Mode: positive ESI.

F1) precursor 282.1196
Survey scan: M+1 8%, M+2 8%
150.078|9999 [C6H8N5+] 282.119|1285 [precursor] 169.059|276
Assignment: Ion formula probably C11H16N5O4+. Confidence 0.77. Elutes at 356 s. Collision energy 30.

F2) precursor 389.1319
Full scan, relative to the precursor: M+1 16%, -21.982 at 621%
389.132|9999 [precursor] 147.076|1308 [C5H11N2O3+] 72.081|1155 [C4H10N+] 269.090|857 [C13H14N2NaO3+] 274.118|803 [C14H19NaO4+•] 258.109|750 173.128|668 [C8H17N2O2+] 246.124|625 [C13H19NaO3+•] 227.079|621 [C11H12N2NaO2+] 86.097|575 [C5H12N+] 116.071|509 [C5H10NO2+] 201.124|486 [C9H17N2O3+] 210.052|473 [C11H9NNaO2+] 187.087|467 [C11H11N2O+]
Assignment: Ion C17H22N2NaO7+, likely [M+Na]+ of C17H22N2O7; structure open. A better scan would help confirm this. Confidence 0.92. Elutes at 359 s. Collision energy 30.
Structure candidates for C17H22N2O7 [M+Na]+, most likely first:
- O=CC(NC(Cc1c[nH]c2ccccc12)C(=O)O)C(O)C(O)C(O)CO (in silico) (0.10)
- O=C(O)C(CC1=C2C=CC=CC2N=C1)NCC1(O)OCC(O)C(O)C1O (0.08)
- other (0.82)

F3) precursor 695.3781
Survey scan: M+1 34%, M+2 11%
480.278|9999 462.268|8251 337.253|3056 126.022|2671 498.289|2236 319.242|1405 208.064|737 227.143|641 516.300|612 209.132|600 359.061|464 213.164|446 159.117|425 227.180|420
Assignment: The ion is C32H59N2O12S+. Elutes at 360 s. Collision energy 30.

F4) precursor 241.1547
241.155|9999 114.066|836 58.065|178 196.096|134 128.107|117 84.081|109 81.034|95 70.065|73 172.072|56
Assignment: The ion is C12H21N2O3+. A better scan would help confirm this. Elutes at 361 s. Collision energy 30.

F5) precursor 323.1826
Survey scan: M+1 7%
60.056|9999 127.087|3093 [C6H11N2O+] 264.134|2719 [C13H18N3O3+ (loss of CH5N3)] 238.155|804 [C12H20N3O2+ (loss of C2H3N3O)] 58.065|702 [C3H8N+] 323.186|571 [precursor] 219.078|267 176.072|227
Assignment: Ion formula probably C14H23N6O3+. Confidence 0.58. Elutes at 363 s. Collision energy 30.

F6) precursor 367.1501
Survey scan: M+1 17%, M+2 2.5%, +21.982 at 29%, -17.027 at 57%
229.097|9999 [C13H13N2O2+] 349.139|9843 [C17H21N2O6+ (loss of H2O)] 188.071|6015 [C11H10NO2+] 160.035|5634 332.113|4406 [C17H18NO6+ (loss of H2O + NH3)] 331.129|2893 [C17H19N2O5+ (loss of 2 H2O)] 146.060|2605 [C9H8NO+] 162.050|2534 276.123|2450 [C15H18NO4+ (loss of C2H5NO3)] 156.081|2331 [C11H10N+] 144.081|1748 [C10H10N+] 258.113|1628 [C15H16NO3+] 299.096|1489 130.065|1488 [C9H8N+]
Assignment: Likely 1-beta-D-Glucopyranosyl-L-tryptophan, NC(Cc1cn(C2OC(CO)C(O)C(O)C2O)c2ccccc12)C(=O)O or a close isomer (C17H22N2O7, [M+H]+). Confidence 0.84. Elutes at 367 s. Collision energy 30.
Structure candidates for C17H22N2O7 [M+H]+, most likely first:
- Tryptophan 2-C-mannoside, NC(Cc1c(C2OC(CO)C(O)C(O)C2O)[nH]c2ccccc12)C(=O)O (0.30)
- 1-beta-D-Glucopyranosyl-L-tryptophan, NC(Cc1cn(C2OC(CO)C(O)C(O)C2O)c2ccccc12)C(=O)O (0.22)
- O=C(O)C1Cc2c([nH]c3ccccc23)C(C(O)C(O)C(O)C(O)CO)N1 (0.03)
- other (0.45)

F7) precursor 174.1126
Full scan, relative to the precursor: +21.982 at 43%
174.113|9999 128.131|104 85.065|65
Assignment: Ion formula probably C8H16NO3+. Elutes at 369 s. Collision energy 30.

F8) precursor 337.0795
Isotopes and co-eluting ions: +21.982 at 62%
81.034|9999 [C5H5O+] 278.125|1061 212.777|503 105.848|445 97.868|424
Assignment: Ion formula probably C11H18N2O8P+. Confidence 0.57. Elutes at 369 s. Collision energy 30.
Structure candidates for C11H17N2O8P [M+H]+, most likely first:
- COP(=O)(O)OCC1OC(n2cc(C)c(=O)[nH]c2=O)CC1O (0.25)
- CCc1cn(C2CC(O)C(COP(=O)(O)O)O2)c(=O)[nH]c1=O (0.06)
- other (0.69)

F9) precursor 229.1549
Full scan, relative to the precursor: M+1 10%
229.155|9999 [precursor] 142.086|1094 [C7H12NO2+ (loss of C4H9NO)] 70.065|553 [C4H8N+] 60.081|284 [C3H10N+] 90.977|257 124.076|149 [C7H10NO+] 92.981|112 58.065|96 [C3H8N+] 170.081|91 [C8H12NO3+ (loss of C3H9N)] 161.038|83 114.055|74 [C5H8NO2+]
Assignment: Tentatively Tmap, CC(C(=O)N1CCCC1C(=O)[O-])[N+](C)(C)C (C11H21N2O3, [M]+). Likely class: Carboxylic acids and derivatives. Confidence 0.69. Elutes at 370 s. Collision energy 30.
Structure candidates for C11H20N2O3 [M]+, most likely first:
- Tmap, CC(C(=O)N1CCCC1C(=O)[O-])[N+](C)(C)C (0.69)
- other (0.31)

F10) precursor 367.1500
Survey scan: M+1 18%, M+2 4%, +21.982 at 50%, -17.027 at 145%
349.139|9999 [C17H21N2O6+ (loss of H2O)] 229.097|9110 [C13H13N2O2+] 188.071|6142 [C11H10NO2+] 332.113|4587 [C17H18NO6+ (loss of H2O + NH3)] 331.129|2610 [C17H19N2O5+ (loss of 2 H2O)] 146.060|2491 [C9H8NO+] 276.123|2257 [C15H18NO4+ (loss of C2H5NO3)] 156.081|2180 [C11H10N+] 144.081|1600 [C10H10N+] 130.065|1384 [C9H8N+] 258.113|1351 [C15H16NO3+] 218.066|1244 [C8H12NO6+] 202.087|1017 271.108|1014 [C15H15N2O3+ (loss of C2H8O4)]
Assignment: Likely 1-beta-D-Glucopyranosyl-L-tryptophan, NC(Cc1cn(C2OC(CO)C(O)C(O)C2O)c2ccccc12)C(=O)O or a close isomer (C17H22N2O7, [M+H]+). Confidence 0.85. Elutes at 374 s. Collision energy 30.
Structure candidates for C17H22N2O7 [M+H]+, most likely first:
- Tryptophan 2-C-mannoside, NC(Cc1c(C2OC(CO)C(O)C(O)C2O)[nH]c2ccccc12)C(=O)O (0.30)
- 1-beta-D-Glucopyranosyl-L-tryptophan, NC(Cc1cn(C2OC(CO)C(O)C(O)C2O)c2ccccc12)C(=O)O (0.22)
- O=C(O)C1Cc2c([nH]c3ccccc23)C(C(O)C(O)C(O)C(O)CO)N1 (0.03)
- other (0.45)

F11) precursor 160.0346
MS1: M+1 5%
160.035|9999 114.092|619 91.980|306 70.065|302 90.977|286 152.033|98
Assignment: No confident formula. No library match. Elutes at 375 s. Collision energy 30.

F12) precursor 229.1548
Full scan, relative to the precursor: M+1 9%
229.155|9999 [precursor] 142.086|1084 [C7H12NO2+ (loss of C4H9NO)] 70.065|519 [C4H8N+] 90.977|337 60.081|275 [C3H10N+] 92.981|174 124.076|128 [C7H10NO+] 58.065|116 [C3H8N+] 114.055|87 [C5H8NO2+] 170.081|82 [C8H12NO3+ (loss of C3H9N)]
Assignment: Tentatively Tmap, CC(C(=O)N1CCCC1C(=O)[O-])[N+](C)(C)C (C11H21N2O3, [M]+). Likely class: Carboxylic acids and derivatives. Confidence 0.69. Elutes at 375 s. Collision energy 30.
Structure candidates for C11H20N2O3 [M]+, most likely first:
- Tmap, CC(C(=O)N1CCCC1C(=O)[O-])[N+](C)(C)C (0.69)
- other (0.31)

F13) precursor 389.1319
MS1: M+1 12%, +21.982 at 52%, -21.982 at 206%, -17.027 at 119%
389.132|9999 [precursor] 274.119|842 269.090|690 [C13H14N2NaO3+] 116.071|668 [C5H10NO2+] 246.123|657 [C13H19NaO3+•] 227.079|452 [C11H12N2NaO2+] 187.087|407 [C11H11N2O+] 143.032|406 [C4H8NaO4+] 115.050|352 [C4H7N2O2+] 132.081|342 [C9H10N+] 371.121|340 [C17H20N2NaO6+ (loss of H2O)] 210.053|330 [C11H9NNaO2+] 207.925|330 182.058|295 [C10H9NNaO+]
Assignment: Ion C17H22N2NaO7+, likely [M+Na]+ of C17H22N2O7; structure open. Confidence 0.98. Elutes at 376 s. Collision energy 30.
Structure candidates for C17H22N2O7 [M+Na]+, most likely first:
- O=CC(NC(Cc1c[nH]c2ccccc12)C(=O)O)C(O)C(O)C(O)CO (in silico) (0.12)
- O=C(O)C(CC1=C2C=CC=CC2N=C1)NCC1(O)OCC(O)C(O)C1O (0.09)
- other (0.79)

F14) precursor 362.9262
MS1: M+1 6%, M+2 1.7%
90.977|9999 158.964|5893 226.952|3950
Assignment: Likely inorganic or metal-containing ion. Confidence 0.80. Elutes at 377 s. Collision energy 30.

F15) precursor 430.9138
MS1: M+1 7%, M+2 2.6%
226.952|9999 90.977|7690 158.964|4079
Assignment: Likely inorganic or metal-containing ion. Confidence 0.80. Elutes at 377 s. Collision energy 30.

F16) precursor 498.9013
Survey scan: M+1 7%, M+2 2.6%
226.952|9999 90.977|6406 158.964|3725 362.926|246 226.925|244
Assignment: Likely salt cluster ion: C7H3O10F6Na6+. Confidence 0.96. Elutes at 377 s. Collision energy 30.

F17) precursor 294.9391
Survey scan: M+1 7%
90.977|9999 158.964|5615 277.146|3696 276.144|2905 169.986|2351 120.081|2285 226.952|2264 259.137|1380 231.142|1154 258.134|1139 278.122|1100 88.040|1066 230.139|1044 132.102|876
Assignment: Small ions: 88.040 C3H6NO2+. No confident formula. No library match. Elutes at 377 s. Collision energy 30.

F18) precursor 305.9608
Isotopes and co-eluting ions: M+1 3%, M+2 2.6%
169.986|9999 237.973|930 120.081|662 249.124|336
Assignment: Likely inorganic or metal-containing ion. Confidence 0.80. Elutes at 378 s. Collision energy 30.

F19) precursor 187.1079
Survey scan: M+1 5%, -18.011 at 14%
70.065|9999 [C4H8N+] 187.108|2610 [precursor] 141.102|273
Assignment: Ion C8H15N2O3+, likely [M+H]+ of C8H14N2O3; structure open. Likely class: Carboxylic acids and derivatives. Confidence 0.77. Elutes at 379 s. Collision energy 30.
Structure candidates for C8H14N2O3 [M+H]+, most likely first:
- Alanyl-proline, CC(N)C(=O)N1CCCC1C(=O)O (0.26)
- H-pro-ala-oh, CC(NC(=O)C1CCCN1)C(=O)O (0.05)
- Methyl prolylglycinate, COC(=O)CNC(=O)C1CCCN1 (0.04)
- other (0.65)

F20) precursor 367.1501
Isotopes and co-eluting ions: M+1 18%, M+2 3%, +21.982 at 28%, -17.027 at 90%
349.140|9999 [C17H21N2O6+ (loss of H2O)] 229.097|9306 [C13H13N2O2+] 188.071|6127 [C11H10NO2+] 332.113|4621 [C17H18NO6+ (loss of H2O + NH3)] 331.129|2793 [C17H19N2O5+ (loss of 2 H2O)] 146.060|2776 [C9H8NO+] 276.123|2607 [C15H18NO4+ (loss of C2H5NO3)] 156.081|2459 [C11H10N+] 144.081|2062 [C10H10N+] 258.113|1914 [C15H16NO3+] 130.065|1380 [C9H8N+] 218.066|1186 [C8H12NO6+] 183.092|1088 [C12H11N2+] 202.087|1030
Assignment: Likely 1-beta-D-Glucopyranosyl-L-tryptophan, NC(Cc1cn(C2OC(CO)C(O)C(O)C2O)c2ccccc12)C(=O)O or a close isomer (C17H22N2O7, [M+H]+). Confidence 0.86. Elutes at 379 s. Collision energy 30.
Structure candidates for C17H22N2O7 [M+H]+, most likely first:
- Tryptophan 2-C-mannoside, NC(Cc1c(C2OC(CO)C(O)C(O)C2O)[nH]c2ccccc12)C(=O)O (0.30)
- 1-beta-D-Glucopyranosyl-L-tryptophan, NC(Cc1cn(C2OC(CO)C(O)C(O)C2O)c2ccccc12)C(=O)O (0.22)
- O=C(O)C1Cc2c([nH]c3ccccc23)C(C(O)C(O)C(O)C(O)CO)N1 (0.03)
- other (0.45)

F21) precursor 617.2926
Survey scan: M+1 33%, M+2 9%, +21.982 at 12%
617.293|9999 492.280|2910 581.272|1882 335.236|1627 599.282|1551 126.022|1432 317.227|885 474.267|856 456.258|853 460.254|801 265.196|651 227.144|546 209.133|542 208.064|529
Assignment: Precursor loses H2O to 599.282, 2 H2O to 581.272. No confident formula. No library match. Elutes at 379 s. Collision energy 30.

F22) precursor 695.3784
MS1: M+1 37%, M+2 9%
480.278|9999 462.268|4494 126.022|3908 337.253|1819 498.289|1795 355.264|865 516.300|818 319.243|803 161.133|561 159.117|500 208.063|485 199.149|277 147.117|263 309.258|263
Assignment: Ion C32H59N2O12S+, likely [M+NH4]+ of C32H55NO12S; structure open. Elutes at 380 s. Collision energy 30.

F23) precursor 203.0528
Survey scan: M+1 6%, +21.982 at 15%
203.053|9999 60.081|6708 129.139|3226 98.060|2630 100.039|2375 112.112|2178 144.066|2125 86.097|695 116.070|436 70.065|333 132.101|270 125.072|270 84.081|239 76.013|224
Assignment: Small ions: 100.039 C4H6NO2+, 98.060 C5H8NO+. No confident formula. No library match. Elutes at 380 s. Collision energy 30.

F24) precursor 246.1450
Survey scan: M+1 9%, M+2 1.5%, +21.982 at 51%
212.092|9999 166.086|7236 [C9H12NO2+ (loss of CH8N2O2)] 229.118|7206 [C10H17N2O4+ (loss of NH3)] 187.108|6161 [C8H15N2O3+ (loss of C2H5NO)] 87.056|6093 [C3H7N2O+] 141.102|5444 [C7H13N2O+] 200.139|3291 [C9H18N3O2+ (loss of CH2O2)] 86.097|2846 [C5H12N+] 132.102|2303 [C6H14NO2+] 110.024|2279 [C5H4NO2+] 246.146|2052 [precursor] 228.069|1933 69.070|1824 [C5H9+] 183.113|1212 [C9H15N2O2+ (loss of CH5NO2)]
Assignment: Ion C10H20N3O4+, likely [M+H]+ of C10H19N3O4; structure open. Likely class: Carboxylic acids and derivatives. Confidence 0.98. Elutes at 381 s. Collision energy 30.
Structure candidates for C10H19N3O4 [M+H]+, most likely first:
- Asparaginyl-Isoleucine, CCC(C)C(NC(=O)C(N)CC(N)=O)C(=O)O (0.18)
- Asn-Leu, CC(C)CC(NC(=O)C(N)CC(N)=O)C(=O)O (0.04)
- other (0.78)

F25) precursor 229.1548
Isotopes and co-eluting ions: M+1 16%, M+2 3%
229.155|9999 [precursor] 142.086|1016 [C7H12NO2+ (loss of C4H9NO)] 166.086|740 [C9H12NO2+ (loss of C2H9NO)] 141.102|685 [C7H13N2O+ (loss of C4H8O2)] 70.065|673 [C4H8N+] 156.081|521 183.092|374 212.090|323 110.024|318 [C5H4NO2+] 60.081|277 [C3H10N+] 168.080|244 69.070|229 [C5H9+] 187.108|213 [C8H15N2O3+ (loss of C3H6)] 183.113|173 [C9H15N2O2+ (loss of C2H6O)]
Assignment: Ion formula probably C11H21N2O3+. Likely class: Carboxylic acids and derivatives. Confidence 0.77. Elutes at 382 s. Collision energy 30.

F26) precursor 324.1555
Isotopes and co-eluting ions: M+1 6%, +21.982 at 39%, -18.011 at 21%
120.081|9999 [C8H10N+] 166.086|9694 [C9H12NO2+] 159.076|6226 [C6H11N2O3+] 74.060|5337 [C3H8NO+] 131.081|4867 [C5H11N2O2+] 177.103|3892 [C10H13N2O+] 223.107|3248 [C11H15N2O3+] 324.157|2796 [precursor] 306.146|2102 [C15H20N3O4+ (loss of H2O)] 205.097|1149 [C11H13N2O2+] 149.021|1070 307.032|1030 86.061|979 [C4H8NO+] 62.982|920
Assignment: Likely Thr-Gly-Phe, CC(O)C(N)C(=O)NCC(=O)NC(Cc1ccccc1)C(=O)O or a close isomer (C15H21N3O5, [M+H]+). Likely class: Polypeptides. Confidence 0.72. Elutes at 383 s. Collision energy 30.
Structure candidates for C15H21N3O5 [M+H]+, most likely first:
- Thr-Gly-Phe, CC(O)C(N)C(=O)NCC(=O)NC(Cc1ccccc1)C(=O)O (0.72)
- other (0.28)

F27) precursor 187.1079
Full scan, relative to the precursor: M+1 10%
70.065|9999 [C4H8N+] 187.108|2541 [precursor]
Assignment: [M+H]+ of C8H14N2O3; a weak lead is H-pro-ala-oh, CC(NC(=O)C1CCCN1)C(=O)O or something close to it. Likely class: Carboxylic acids and derivatives. Confidence 0.51. Elutes at 384 s. Collision energy 30.
Structure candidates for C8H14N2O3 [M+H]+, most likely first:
- H-pro-ala-oh, CC(NC(=O)C1CCCN1)C(=O)O (0.51)
- other (0.49)

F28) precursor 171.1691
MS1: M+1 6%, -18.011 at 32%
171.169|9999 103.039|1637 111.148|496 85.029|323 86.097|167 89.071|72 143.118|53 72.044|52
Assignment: Precursor loses C2H4O2 to 111.148. No confident formula. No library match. Elutes at 384 s. Collision energy 30.

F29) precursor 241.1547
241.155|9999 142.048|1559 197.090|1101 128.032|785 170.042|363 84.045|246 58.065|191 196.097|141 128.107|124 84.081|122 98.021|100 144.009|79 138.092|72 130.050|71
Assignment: The ion is C12H21N2O3+. A better scan would help confirm this. The spectrum may be mixed. Elutes at 388 s. Collision energy 30.

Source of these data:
Instrument: Thermo Q Exactive HF hybrid Orbitrap
Run details: run type: pooled QC; material: Feces; chromatography: HILIC; XBridge BEH Amide (100 x 2.1mm,2.5um)
Study: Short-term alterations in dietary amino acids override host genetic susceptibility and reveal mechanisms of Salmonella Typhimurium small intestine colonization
